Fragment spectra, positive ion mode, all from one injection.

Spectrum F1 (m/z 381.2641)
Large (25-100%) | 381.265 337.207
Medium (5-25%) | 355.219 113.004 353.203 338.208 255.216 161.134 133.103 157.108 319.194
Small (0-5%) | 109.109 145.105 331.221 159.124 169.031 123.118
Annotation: No confident match or formula. Elutes at 424 s.

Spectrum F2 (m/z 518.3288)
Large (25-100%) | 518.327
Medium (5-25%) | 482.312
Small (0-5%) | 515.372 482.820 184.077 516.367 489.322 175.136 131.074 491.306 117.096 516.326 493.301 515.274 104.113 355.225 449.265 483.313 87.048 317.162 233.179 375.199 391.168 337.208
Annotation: Ion formula probably C26H49NO7P+. A better scan would help confirm this. Elutes at 427 s.

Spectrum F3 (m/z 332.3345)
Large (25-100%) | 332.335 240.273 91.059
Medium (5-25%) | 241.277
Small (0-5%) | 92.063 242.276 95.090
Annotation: [M]+ of C23H42N: Benzyl-dimethyl-tetradecylammonium, CCCCCCCCCCCCCC[N+](C)(C)Cc1ccccc1, or an isomer much like it. Elutes at 426 s.

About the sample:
Organism: Mus musculus
MS platform: impact
Sample: material: feces; health: Chagas disease (infected); latitude and longitude as deposited: 32.84 N, 117.26 W; time: day 24 post-infection; extract: 50% methanol; infection phase: post; treatment: Trypanosoma cruzi infection (CL+Luc); method: LC-MS C18 positive ESI, maXis Impact
Keywords: Chagas, fecal, Trypanosoma cruzi
